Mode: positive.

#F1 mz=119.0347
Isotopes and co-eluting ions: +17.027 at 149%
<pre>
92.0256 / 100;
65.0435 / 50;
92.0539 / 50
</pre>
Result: Tentative composition C5H3N4+. This scan alone may not settle the call. (p = 0.80). tR 3.5 min.
Structure candidates for C5H2N4 [M+H]+, most likely first: 1H-imidazole-4,5-dicarbonitrile, N#Cc1nc[nH]c1C#N (0.25); not listed (0.75)
Assigned peaks: 92.0256 C4H2N3+

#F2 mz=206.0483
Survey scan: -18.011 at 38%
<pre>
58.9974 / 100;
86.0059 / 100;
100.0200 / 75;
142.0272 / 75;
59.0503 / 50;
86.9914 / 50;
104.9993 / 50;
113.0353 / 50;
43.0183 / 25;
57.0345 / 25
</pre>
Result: Tentative composition C7H12NO4S+. The call may need more than this one scan. (p = 0.71). tR 3.5 min.
Structure candidates for C7H11NO4S [M+H]+, most likely first: COC(=O)C1(C)NC(C(=O)O)CS1 (in silico) (0.08); COC(=O)C1CSC(CC(=O)O)N1 (0.03); not listed (0.89)
Assigned peaks: 43.0183 C2H3O+; 57.0345 C3H5O+; 59.0503 C3H7O+; 86.0059 C3H4NS+; 100.0200 C4H6NS+; 104.9993 C3H5O2S+

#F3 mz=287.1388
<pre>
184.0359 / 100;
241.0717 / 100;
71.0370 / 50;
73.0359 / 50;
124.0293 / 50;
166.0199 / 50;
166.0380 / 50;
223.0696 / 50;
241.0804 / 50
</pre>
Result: Tentative composition C16H19N2O3+. Another ion of the same compound would help confirm this. Much of the strong signal is not assigned to this ion. The spectrum may be mixed. tR 3.5 min.

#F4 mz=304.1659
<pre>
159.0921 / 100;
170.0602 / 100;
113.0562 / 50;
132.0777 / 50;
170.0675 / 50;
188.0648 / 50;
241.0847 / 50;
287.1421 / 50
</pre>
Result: C16H22N3O3+; most likely C16H21N3O3 as [M+H]+. No structure assigned. Likely class: Carboxylic acids and derivatives. (p = 0.82) The spectrum may be mixed. tR 3.5 min.
Structure candidates for C16H21N3O3 [M+H]+, most likely first: tryptophylvaline, CC(C)C(NC(=O)C(N)Cc1c[nH]c2ccccc12)C(=O)O (0.17); Val-trp, CC(C)C(N)C(=O)NC(Cc1c[nH]c2ccccc12)C(=O)O (0.06); 2-(2-aminopentanoylamino)-3-(1H-indol-3-yl)propanoic acid, CCCC(N)C(=O)NC(Cc1c[nH]c2ccccc12)C(=O)O (0.05); COC(=O)C(C)(C)NC(=O)C(N)Cc1c[nH]c2ccccc12 (in silico) (0.03); not listed (0.69)
Assigned peaks: 159.0921 C10H11N2+; 170.0602 C11H8NO+

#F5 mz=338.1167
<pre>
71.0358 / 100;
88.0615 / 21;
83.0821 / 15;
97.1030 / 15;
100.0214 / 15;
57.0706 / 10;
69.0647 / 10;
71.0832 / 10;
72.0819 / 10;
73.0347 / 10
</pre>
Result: Tentative composition C15H20N3O4S+. Another ion of the same compound would help confirm this. (p = 0.65) The spectrum may be mixed. tR 3.5 min.
Assigned peaks: 57.0706 C4H9+; 72.0819 C4H10N+; 100.0214 C4H6NS+

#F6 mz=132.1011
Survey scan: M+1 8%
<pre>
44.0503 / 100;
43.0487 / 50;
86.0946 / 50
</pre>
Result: Tentatively Leucine, CC(C)CC(N)C(=O)O or a related isomer (C6H13NO2, [M+H]+). Likely class: Carboxylic acids and derivatives. (p = 0.64). tR 3.5 min.
Structure candidates for C6H13NO2 [M+H]+, most likely first: Leucine, CC(C)CC(N)C(=O)O (0.64); not listed (0.36)
Assigned peaks: 44.0503 C2H6N+

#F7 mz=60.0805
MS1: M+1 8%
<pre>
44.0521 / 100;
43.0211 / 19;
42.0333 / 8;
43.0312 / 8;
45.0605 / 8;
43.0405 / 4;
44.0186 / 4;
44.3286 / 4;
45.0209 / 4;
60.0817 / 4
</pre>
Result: Tentative composition C3H10N+. May be an in-source fragment. Much of the strong signal is not assigned to this ion. tR 3.5 min.

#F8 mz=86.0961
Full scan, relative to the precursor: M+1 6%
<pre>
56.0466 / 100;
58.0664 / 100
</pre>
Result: Ion formula C5H12N+; adduct and structure open. May be an in-source fragment. (p = 0.99). tR 3.5 min.
Assigned peaks: 58.0664 C3H8N+

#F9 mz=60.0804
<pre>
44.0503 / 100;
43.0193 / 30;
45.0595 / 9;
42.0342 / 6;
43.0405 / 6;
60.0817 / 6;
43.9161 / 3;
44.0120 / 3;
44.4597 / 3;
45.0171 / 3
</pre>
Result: Tentative composition C3H10N+. May be an in-source fragment. (p = 0.86). tR 3.5 min.
Assigned peaks: 44.0503 C2H6N+; 60.0817 C3H10N+ (precursor)

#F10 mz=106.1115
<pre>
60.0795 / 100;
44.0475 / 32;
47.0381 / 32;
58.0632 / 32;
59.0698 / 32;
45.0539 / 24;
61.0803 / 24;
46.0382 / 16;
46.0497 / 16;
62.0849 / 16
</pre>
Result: Mass differences fit C3H9N to 47.0381. The spectrum may be mixed. tR 3.5 min.

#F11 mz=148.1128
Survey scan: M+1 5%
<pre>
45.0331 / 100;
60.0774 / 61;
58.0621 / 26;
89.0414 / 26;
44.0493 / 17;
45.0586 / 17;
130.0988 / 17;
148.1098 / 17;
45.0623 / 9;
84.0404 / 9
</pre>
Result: Fragments with one fitting formula: 44.0493 C2H6N+. tR 3.5 min.

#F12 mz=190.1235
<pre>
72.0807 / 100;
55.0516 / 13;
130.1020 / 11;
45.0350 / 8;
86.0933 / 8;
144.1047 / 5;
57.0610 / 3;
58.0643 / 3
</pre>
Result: Mass differences fit C2H4O2 to 130.1020. Fragments with one fitting formula: 72.0807 C4H10N+. Candidate ion formulas, none certain: C12H16NO+ (41% of fragment height). tR 3.5 min.

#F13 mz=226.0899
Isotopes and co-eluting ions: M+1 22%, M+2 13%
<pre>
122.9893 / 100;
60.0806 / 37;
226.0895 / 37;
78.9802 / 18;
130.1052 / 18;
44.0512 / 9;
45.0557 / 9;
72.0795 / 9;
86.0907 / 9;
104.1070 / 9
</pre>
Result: Candidate ion formulas, none certain: C11H16NO2S+ (55% of fragment height). Top candidate: [M+H]+ of C11H15NO2S. Assuming C11H16NO2S+: peaks explained: 72.0795 C4H10N+, 60.0806 C3H10N+. tR 3.5 min.

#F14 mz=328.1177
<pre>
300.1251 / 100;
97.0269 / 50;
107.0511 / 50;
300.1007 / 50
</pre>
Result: Tentative composition C18H18NO5+. Another ion of the same compound would help confirm this. (p = 0.87). tR 3.5 min.
Assigned peaks: 97.0269 C5H5O2+; 300.1251 C17H18NO4+

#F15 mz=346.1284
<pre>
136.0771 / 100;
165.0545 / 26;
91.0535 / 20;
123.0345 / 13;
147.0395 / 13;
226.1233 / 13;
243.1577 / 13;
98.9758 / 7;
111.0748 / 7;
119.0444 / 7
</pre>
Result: C18H20NO6+; most likely C18H19NO6 as [M+H]+. No structure assigned. tR 3.5 min.

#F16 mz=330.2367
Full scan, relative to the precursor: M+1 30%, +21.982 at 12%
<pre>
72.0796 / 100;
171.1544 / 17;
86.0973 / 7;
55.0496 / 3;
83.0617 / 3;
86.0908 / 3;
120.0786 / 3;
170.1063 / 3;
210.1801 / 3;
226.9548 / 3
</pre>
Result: Ion formula C16H32N3O4+; adduct and structure open. This scan alone may not settle the call. (p = 0.91). tR 3.5 min.
Structure candidates for C16H31N3O4 [M+H]+, most likely first: Val-Val-Ile, CCC(C)C(NC(=O)C(NC(=O)C(N)C(C)C)C(C)C)C(=O)O (0.30); Val-Val-Leu, CC(C)CC(NC(=O)C(NC(=O)C(N)C(C)C)C(C)C)C(=O)O (0.05); Val-Leu-Val, CC(C)CC(NC(=O)C(N)C(C)C)C(=O)NC(C(=O)O)C(C)C (0.04); COC(=O)C(NC(=O)C(NC(=O)C(N)C(C)C)C(C)C)C(C)C (0.04); Val-Ile-Val, CCC(C)C(NC(=O)C(N)C(C)C)C(=O)NC(C(=O)O)C(C)C (0.03); not listed (0.54)
Assigned peaks: 72.0796 C4H10N+; 86.0973 C5H12N+

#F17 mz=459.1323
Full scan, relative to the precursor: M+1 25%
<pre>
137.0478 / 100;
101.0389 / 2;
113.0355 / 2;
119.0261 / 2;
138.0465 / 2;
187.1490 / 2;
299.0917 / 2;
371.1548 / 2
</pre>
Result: Tentative composition C16H28N4NaO6S2+. Another ion of the same compound would help confirm this. (p = 0.56). tR 3.5 min.

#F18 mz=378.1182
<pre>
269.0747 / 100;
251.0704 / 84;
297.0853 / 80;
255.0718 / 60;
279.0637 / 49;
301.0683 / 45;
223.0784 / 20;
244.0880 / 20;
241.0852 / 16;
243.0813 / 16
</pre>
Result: Tentative composition C18H20NO8+. This scan alone may not settle the call. (p = 0.72). tR 3.5 min.
Assigned peaks: 241.0852 C15H13O3+; 251.0704 C16H11O3+; 279.0637 C17H11O4+; 301.0683 C16H13O6+

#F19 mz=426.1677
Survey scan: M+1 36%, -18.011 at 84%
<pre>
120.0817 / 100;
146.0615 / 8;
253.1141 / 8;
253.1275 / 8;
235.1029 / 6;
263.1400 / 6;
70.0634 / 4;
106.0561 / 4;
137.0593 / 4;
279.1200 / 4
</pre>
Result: C19H28N3O6S+; most likely C19H27N3O6S as [M+H]+. No structure assigned. Likely class: Polypeptides. This scan alone may not settle the call. (p = 0.91). tR 3.5 min.
Structure candidates for C19H27N3O6S [M+H]+, most likely first: CSCCC(NC(C)=O)C(=O)NC(Cc1ccccc1)C(=O)NC(CO)C(=O)O (in silico) (0.21); not listed (0.79)
Assigned peaks: 120.0817 C8H10N+; 253.1275 C14H21O2S+

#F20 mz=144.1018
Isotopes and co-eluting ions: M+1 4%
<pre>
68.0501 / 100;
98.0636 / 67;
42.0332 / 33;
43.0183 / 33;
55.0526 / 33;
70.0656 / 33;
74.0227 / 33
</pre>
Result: Tentative composition C7H14NO2+. (p = 0.88). tR 3.5 min.
Assigned peaks: 42.0332 C2H4N+; 43.0183 C2H3O+; 55.0526 C4H7+; 68.0501 C4H6N+; 70.0656 C4H8N+; 74.0227 C2H4NO2+

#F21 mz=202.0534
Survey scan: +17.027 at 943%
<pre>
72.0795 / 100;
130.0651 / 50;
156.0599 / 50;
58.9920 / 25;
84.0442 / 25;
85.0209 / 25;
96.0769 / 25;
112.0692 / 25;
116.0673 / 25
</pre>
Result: Ion formula C8H12NO3S+; adduct and structure open. Another ion of the same compound would help confirm this. tR 3.5 min.

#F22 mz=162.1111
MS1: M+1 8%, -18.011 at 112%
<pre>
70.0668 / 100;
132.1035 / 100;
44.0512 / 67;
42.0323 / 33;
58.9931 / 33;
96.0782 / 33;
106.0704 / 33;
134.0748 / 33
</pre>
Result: Ion formula C7H16NO3+; adduct and structure open. This scan alone may not settle the call. Much of the strong signal is not assigned to this ion. tR 3.6 min.

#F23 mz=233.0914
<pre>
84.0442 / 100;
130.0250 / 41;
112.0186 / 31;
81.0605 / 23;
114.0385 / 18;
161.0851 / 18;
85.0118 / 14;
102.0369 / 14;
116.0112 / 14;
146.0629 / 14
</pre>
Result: Ion formula C12H13N2O3+; adduct and structure open. Another ion of the same compound would help confirm this. The spectrum may be mixed. tR 3.6 min.

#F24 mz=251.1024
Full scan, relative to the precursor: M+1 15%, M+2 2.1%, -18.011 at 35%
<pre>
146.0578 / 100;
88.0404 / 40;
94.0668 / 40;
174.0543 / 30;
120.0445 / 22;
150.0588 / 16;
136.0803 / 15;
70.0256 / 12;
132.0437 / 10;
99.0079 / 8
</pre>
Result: Likely 2-acetamido-4-(2-aminophenyl)-4-oxobutanoic acid, CC(=O)NC(CC(=O)c1ccccc1N)C(=O)O (C12H14N2O4, [M+H]+). Likely class: Organooxygen compounds. (p = 0.84). tR 3.6 min.
Structure candidates for C12H14N2O4 [M+H]+, most likely first: 2-acetamido-4-(2-aminophenyl)-4-oxobutanoic acid, CC(=O)NC(CC(=O)c1ccccc1N)C(=O)O (0.84); not listed (0.16)
Assigned peaks: 88.0404 C3H6NO2+; 99.0079 C4H3O3+; 120.0445 C7H6NO+ from *C(=O)c1ccccc1N; 132.0437 C8H6NO+; 174.0543 C10H8NO2+

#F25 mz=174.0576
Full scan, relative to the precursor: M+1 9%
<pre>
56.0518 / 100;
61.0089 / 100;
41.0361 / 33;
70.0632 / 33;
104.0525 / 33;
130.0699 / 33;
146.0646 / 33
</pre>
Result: Tentative composition C7H12NO2S+. Much of the strong signal is not assigned to this ion. tR 3.6 min.

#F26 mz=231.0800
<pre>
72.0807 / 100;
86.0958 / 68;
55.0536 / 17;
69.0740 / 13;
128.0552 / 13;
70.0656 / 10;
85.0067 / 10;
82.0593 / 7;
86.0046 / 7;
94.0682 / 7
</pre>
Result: Fragments with one fitting formula: 86.0958 C5H12N+, 72.0807 C4H10N+, 70.0656 C4H8N+, 55.0536 C4H7+. Possible markers: 86.0958 (leucine or isoleucine immonium). The spectrum may be mixed. tR 3.6 min.

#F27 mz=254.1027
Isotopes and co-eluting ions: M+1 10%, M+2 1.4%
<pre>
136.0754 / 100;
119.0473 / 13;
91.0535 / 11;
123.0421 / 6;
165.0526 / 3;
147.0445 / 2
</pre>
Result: Tentatively N-Lactoyl-tyrosine (N-Lac-Tyr), CC(O)C(=O)NC(Cc1ccc(O)cc1)C(=O)O (C12H15NO5, [M+H]+). Likely class: Carboxylic acids and derivatives. (p = 0.67). tR 3.6 min.
Structure candidates for C12H15NO5 [M+H]+, most likely first: N-Lactoyl-tyrosine (N-Lac-Tyr), CC(O)C(=O)NC(Cc1ccc(O)cc1)C(=O)O (0.67); not listed (0.33)
Assigned peaks: 91.0535 C7H7+; 136.0754 C8H10NO+

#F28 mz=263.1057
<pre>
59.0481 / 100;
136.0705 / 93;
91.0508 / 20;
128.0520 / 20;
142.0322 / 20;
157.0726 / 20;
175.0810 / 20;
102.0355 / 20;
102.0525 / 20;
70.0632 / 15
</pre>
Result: Tentative composition C10H19N2O4S+. Another ion of the same compound would help confirm this. (p = 0.57). tR 3.6 min.
Assigned peaks: 59.0481 C3H7O+; 91.0508 C2H7N2O2+; 102.0355 C4H8NS+; 128.0520 C6H10NS+; 142.0322 C6H8NOS+

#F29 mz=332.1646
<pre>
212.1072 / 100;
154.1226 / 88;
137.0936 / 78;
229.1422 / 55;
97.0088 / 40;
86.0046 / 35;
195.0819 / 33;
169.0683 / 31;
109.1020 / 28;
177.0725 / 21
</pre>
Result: Fragments with one fitting formula: 109.1020 C8H13+. tR 3.6 min.

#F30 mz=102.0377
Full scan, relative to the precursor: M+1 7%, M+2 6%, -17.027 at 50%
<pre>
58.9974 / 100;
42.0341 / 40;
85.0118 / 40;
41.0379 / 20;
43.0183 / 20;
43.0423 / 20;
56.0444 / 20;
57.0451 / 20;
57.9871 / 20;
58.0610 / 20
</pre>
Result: Tentative composition C4H8NS+. May be an in-source fragment. Much of the strong signal is not assigned to this ion. tR 3.6 min.

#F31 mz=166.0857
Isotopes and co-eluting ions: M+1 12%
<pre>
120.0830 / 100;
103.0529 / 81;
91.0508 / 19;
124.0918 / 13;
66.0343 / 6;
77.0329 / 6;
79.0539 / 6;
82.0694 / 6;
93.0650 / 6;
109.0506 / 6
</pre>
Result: Ion formula C9H12NO2+; adduct and structure open. This scan alone may not settle the call. tR 3.6 min.

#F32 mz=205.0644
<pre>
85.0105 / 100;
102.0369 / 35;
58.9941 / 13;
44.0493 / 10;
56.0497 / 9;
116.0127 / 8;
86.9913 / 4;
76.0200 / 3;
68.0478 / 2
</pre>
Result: C7H13N2O3S+; most likely C7H12N2O3S as [M+H]+. No structure assigned. Likely class: Carboxylic acids and derivatives. (p = 0.76). tR 3.6 min.
Structure candidates for C7H12N2O3S [M+H]+, most likely first: 2-[(2-methyl-1,3-thiazolidine-4-carbonyl)amino]acetic acid, CC1NC(C(=O)NCC(=O)O)CS1 (0.24); C=CSCC(N)C(=O)NCC(=O)O (in silico) (0.04); not listed (0.72)
Assigned peaks: 44.0493 C2H6N+; 56.0497 C3H6N+; 58.9941 C2H3S+; 85.0105 C4H5S+; 102.0369 C4H8NS+

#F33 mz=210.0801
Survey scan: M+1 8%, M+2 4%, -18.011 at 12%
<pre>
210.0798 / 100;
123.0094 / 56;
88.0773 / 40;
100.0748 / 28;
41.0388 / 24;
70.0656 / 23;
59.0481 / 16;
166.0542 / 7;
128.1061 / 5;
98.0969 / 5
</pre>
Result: Likely 3[N-Morpholino]propane sulfonic acid, O=S(=O)(O)CCCN1CCOCC1 (C7H15NO4S, [M+H]+). Likely class: Oxazinanes. (p = 0.84). tR 3.6 min.
Structure candidates for C7H15NO4S [M+H]+, most likely first: 3[N-Morpholino]propane sulfonic acid, O=S(=O)(O)CCCN1CCOCC1 (0.84); not listed (0.16)
Assigned peaks: 41.0388 C3H5+; 59.0481 C3H7O+; 70.0656 C4H8N+; 98.0969 C6H12N+; 100.0748 C5H10NO+ methylene-morpholinium; 123.0094 C3H7O3S+; 128.1061 C7H14NO+ from *CCCN1CCOCC1; 166.0542 C5H12NO3S+; 210.0798 C7H16NO4S+ (precursor)

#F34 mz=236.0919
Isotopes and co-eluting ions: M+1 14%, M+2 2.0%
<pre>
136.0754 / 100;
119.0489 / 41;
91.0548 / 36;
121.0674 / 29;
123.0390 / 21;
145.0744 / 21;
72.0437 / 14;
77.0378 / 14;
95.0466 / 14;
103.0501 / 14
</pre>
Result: Tentative composition C12H14NO4+. (p = 0.77). tR 3.6 min.
Assigned peaks: 72.0437 C3H6NO+; 77.0378 C6H5+; 91.0548 C7H7+; 119.0489 C8H7O+; 136.0754 C8H10NO+

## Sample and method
Source: Homo sapiens
Instrument: ABI Sciex 6600 TripleTOF
Strain: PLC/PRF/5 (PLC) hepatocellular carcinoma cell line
Genotype: wild type
Material: Cultured cells
This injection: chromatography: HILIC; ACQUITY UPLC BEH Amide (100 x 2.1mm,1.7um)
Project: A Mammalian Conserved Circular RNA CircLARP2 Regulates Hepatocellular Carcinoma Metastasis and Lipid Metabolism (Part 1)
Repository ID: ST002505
